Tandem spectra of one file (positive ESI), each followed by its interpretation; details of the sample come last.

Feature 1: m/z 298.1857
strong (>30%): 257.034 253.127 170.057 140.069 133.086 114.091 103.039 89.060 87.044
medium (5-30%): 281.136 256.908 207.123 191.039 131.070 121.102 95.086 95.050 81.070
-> Tentative composition C12H28NO7+. This scan alone may not settle the call. Elutes at 64 s.
Annotated peaks: 81.070 C6H9+; 87.044 C4H7O2+; 89.060 C4H9O2+; 95.050 C6H7O+; 95.086 C7H11+; 103.039 C4H7O3+; 121.102 C9H13+; 131.070 C6H11O3+; 133.086 C6H13O3+; 207.123 C9H19O5+; 253.127 C10H21O7+

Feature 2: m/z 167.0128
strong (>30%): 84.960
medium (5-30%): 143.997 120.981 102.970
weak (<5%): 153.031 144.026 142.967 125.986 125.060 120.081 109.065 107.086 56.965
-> Reads as inorganic or metal-containing ion. Elutes at 49 s.

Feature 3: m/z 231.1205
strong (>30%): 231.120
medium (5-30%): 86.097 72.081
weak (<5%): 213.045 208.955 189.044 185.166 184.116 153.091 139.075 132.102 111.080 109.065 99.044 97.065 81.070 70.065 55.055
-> By mass alone: 86.097 C5H12N+, 72.081 C4H10N+. Elutes at 56 s.

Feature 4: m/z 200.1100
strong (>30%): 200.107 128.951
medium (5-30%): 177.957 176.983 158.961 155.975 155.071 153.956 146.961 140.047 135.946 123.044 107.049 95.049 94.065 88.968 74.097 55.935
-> By mass alone: 94.065 C6H8N+, 74.097 C4H12N+. Elutes at 58 s.

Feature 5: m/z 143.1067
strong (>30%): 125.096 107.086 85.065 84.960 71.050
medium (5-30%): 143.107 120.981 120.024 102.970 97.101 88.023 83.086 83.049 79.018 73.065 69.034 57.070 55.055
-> Ion C8H15O2+, likely [M+H]+ of C8H14O2; structure open. Elutes at 58 s.
Annotated peaks: 55.055 C4H7+; 57.070 C4H9+; 69.034 C4H5O+; 71.050 C4H7O+; 73.065 C4H9O+; 83.049 C5H7O+; 83.086 C6H11+; 85.065 C5H9O+; 97.101 C7H13+; 107.086 C8H11+; 125.096 C8H13O+; 143.107 C8H15O2+ (precursor)

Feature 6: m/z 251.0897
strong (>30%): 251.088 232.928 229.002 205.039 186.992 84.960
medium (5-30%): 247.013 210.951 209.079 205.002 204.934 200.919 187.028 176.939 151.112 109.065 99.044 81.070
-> Tentative composition C11H16NaO5+. This ion alone may not settle the call. Much of the strong signal is not assigned to this ion. Elutes at 53 s.

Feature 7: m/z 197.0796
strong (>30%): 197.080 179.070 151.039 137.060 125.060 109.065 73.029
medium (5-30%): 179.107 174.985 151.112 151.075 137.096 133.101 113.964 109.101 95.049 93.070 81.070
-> Ion C10H13O4+, likely [M+H]+ of C10H12O4; structure open. This scan alone may not settle the call. Elutes at 52 s.
Annotated peaks: 73.029 C3H5O2+; 81.070 C6H9+; 93.070 C7H9+; 95.049 C6H7O+; 109.065 C7H9O+; 109.101 C8H13+; 125.060 C7H9O2+; 137.060 C8H9O2+; 151.039 C8H7O3+; 151.075 C9H11O2+; 179.070 C10H11O3+; 197.080 C10H13O4+ (precursor)

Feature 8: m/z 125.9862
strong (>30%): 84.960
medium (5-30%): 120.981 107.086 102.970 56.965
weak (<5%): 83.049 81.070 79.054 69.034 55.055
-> Likely calcium adduct ion: CaC3H4NO2+. Elutes at 59 s.

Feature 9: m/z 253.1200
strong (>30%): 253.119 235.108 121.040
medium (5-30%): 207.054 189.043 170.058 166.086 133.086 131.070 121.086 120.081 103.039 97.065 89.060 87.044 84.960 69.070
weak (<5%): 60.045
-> Tentative composition C12H17N2O4+. Elutes at 51 s.
Annotated peaks: 60.045 C2H6NO+; 69.070 C5H9+; 87.044 C4H7O2+; 89.060 C4H9O2+; 97.065 C6H9O+; 103.039 C4H7O3+; 120.081 C8H10N+; 121.040 C6H5N2O+; 121.086 C5H13O3+; 131.070 C6H11O3+; 133.086 C6H13O3+; 166.086 C9H12NO2+; 189.043 C10H7NO3+•; 235.108 C12H15N2O3+; 253.119 C12H17N2O4+ (precursor)

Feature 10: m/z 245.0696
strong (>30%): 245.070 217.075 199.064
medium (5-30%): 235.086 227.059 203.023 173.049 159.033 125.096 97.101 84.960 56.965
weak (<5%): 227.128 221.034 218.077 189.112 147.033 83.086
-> Reads as metal adduct ion. Elutes at 56 s.

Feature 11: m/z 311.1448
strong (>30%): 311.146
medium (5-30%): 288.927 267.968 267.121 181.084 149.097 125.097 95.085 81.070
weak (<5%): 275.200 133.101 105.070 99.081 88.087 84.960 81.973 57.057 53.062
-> Tentative composition C14H24NaO6+. This scan alone may not settle the call. Elutes at 63 s.
Annotated peaks: 81.070 C6H9+; 95.085 C7H11+; 99.081 C6H11O+; 105.070 C8H9+; 125.097 C8H13O+; 133.101 C10H13+; 149.097 C10H13O+; 181.084 C8H14NaO3+; 267.121 C12H20NaO5+; 311.146 C14H24NaO6+ (precursor)

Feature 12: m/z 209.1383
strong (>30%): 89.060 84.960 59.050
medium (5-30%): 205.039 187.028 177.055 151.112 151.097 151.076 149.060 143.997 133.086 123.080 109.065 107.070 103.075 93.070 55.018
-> Tentatively COCCOCCOCCOCCO or a related isomer (C9H20O5, [M+H]+). Elutes at 62 s.
Annotated peaks: 55.018 C3H3O+; 59.050 C3H7O+; 89.060 C4H9O2+; 93.070 C7H9+; 103.075 C5H11O2+; 107.070 C4H11O3+; 109.065 C7H9O+; 123.080 C8H11O+; 133.086 C6H13O3+; 151.097 C6H15O4+
Possible structures for C9H20O5 [M+H]+ (probability): COCCOCCOCCOCCO (42%); something else (58%)

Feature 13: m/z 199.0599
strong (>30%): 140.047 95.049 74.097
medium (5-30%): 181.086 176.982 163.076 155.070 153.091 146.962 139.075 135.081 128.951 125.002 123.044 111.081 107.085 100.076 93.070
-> Tentatively Syringic acid, COc1cc(C(=O)O)cc(OC)c1O or a related isomer (C9H10O5, [M+H]+). Likely class: Benzene and substituted derivatives. Elutes at 63 s.
Annotated peaks: 93.070 C7H9+; 95.049 C6H7O+; 111.081 C7H11O+; 123.044 C7H7O2+; 140.047 C7H8O3+•; 155.070 C8H11O3+
Possible structures for C9H10O5 [M+H]+ (probability): Syringic acid, COc1cc(C(=O)O)cc(OC)c1O (22%); 3-Hydroxy-4,5-dimethoxybenzoic acid, COc1cc(C(=O)O)cc(O)c1OC (11%); something else (67%)

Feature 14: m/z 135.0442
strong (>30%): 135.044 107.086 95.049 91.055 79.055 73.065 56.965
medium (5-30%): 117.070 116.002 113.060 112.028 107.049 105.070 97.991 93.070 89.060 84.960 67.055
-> Tentative composition C8H7O2+. Much of the strong signal is not assigned to this ion. Elutes at 59 s.

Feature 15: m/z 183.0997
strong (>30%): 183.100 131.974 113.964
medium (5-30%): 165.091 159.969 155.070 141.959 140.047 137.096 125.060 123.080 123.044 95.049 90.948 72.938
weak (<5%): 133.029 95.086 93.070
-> Tentative composition C6H11N6O+. This scan alone may not settle the call. Much of the strong signal is not assigned to this ion. Elutes at 51 s.

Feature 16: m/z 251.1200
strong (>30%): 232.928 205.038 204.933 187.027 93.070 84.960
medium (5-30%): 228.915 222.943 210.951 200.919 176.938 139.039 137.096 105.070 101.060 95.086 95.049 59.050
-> By mass alone: 105.070 C8H9+, 95.086 C7H11+, 95.049 C6H7O+, 93.070 C7H9+, 59.050 C3H7O+. Elutes at 63 s.

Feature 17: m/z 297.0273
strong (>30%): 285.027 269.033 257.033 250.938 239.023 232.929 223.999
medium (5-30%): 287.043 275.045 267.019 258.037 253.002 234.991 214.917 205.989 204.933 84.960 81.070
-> Reads as metal adduct ion. Elutes at 58 s.

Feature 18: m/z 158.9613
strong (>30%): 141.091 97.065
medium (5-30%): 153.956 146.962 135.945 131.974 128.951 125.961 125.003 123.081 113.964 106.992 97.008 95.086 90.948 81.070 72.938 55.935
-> Reads as inorganic or metal-containing ion. Elutes at 56 s.

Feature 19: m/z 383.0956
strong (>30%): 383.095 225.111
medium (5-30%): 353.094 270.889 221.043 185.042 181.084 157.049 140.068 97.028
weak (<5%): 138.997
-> Ion formula C15H20NaO10+; adduct and structure open. Elutes at 57 s.

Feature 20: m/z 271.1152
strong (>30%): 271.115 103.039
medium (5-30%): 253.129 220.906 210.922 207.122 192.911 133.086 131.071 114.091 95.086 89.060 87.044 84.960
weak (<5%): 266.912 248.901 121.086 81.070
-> Ion C11H20NaO6+, likely [M+Na]+ of C11H20O6; structure open. Elutes at 64 s.
Annotated peaks: 81.070 C6H9+; 87.044 C4H7O2+; 89.060 C4H9O2+; 95.086 C7H11+; 103.039 C4H7O3+; 121.086 C5H13O3+; 131.071 C6H11O3+; 133.086 C6H13O3+; 207.122 C9H19O5+; 271.115 C11H20NaO6+ (precursor)

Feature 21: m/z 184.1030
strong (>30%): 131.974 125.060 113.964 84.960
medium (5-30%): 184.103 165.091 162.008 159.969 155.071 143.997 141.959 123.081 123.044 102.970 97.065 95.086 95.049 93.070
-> Unassigned. Elutes at 61 s.

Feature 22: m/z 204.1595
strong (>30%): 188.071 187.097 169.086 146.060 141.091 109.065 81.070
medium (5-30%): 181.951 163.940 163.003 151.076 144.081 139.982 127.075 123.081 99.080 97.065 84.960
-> Ion C10H22NO3+, likely [M+NH4]+ of C10H18O3; structure open. Much of the strong signal is not assigned to this ion. Elutes at 55 s.

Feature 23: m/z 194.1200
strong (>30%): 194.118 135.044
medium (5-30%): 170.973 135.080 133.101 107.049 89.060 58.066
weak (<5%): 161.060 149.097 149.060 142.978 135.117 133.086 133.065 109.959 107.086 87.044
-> Ion C11H16NO2+, likely [M+H]+ of C11H15NO2; structure open. Elutes at 65 s.
Annotated peaks: 58.066 C3H8N+; 87.044 C4H7O2+; 107.049 C7H7O+; 107.086 C8H11+; 133.101 C10H13+; 135.044 C8H7O2+; 135.080 C9H11O+; 135.117 C10H15+; 194.118 C11H16NO2+ (precursor)
Possible structures for C11H15NO2 [M+H]+ (probability): Butyl 4-aminobenzoate, CCCCOC(=O)c1ccc(N)cc1 (20%); pentyl pyridine-4-carboxylate, CCCCCOC(=O)c1ccncc1 (4%); something else (76%)

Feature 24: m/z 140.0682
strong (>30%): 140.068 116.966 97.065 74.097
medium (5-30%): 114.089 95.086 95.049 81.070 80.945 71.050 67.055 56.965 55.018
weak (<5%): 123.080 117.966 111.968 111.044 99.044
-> Ion formula C5H11NNaO2+; adduct and structure open. This ion alone may not settle the call. Much of the strong signal is not assigned to this ion. Elutes at 48 s.

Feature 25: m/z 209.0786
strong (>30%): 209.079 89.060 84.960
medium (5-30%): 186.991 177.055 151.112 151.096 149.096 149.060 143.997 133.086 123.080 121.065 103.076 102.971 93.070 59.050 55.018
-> Ion C9H14NaO4+, likely [M+Na]+ of C9H14O4; structure open. This ion alone may not settle the call. Elutes at 53 s.
Annotated peaks: 55.018 C3H3O+; 59.050 C3H7O+; 89.060 C4H9O2+; 93.070 C7H9+; 103.076 C5H11O2+; 121.065 C8H9O+; 123.080 C8H11O+; 133.086 C6H13O3+; 149.060 C9H9O2+; 209.079 C9H14NaO4+ (precursor)

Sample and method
Species: Homo sapiens
Mass spectrometer: Q Exactive
Study design: Metabolomics of human urine, feces and swabs of skin, oral, nasal, anal and vaginal sites from women living along an urbanization gradient, from jungle villages to the city. The design compares rural and urban living within each body site.
Sample: material: arm skin; clinical group: healthy; method: C18 positive ESI, Q Exactive; extract: ethanol-water (9:1)
Title: Amerindians UrbanizationGradient
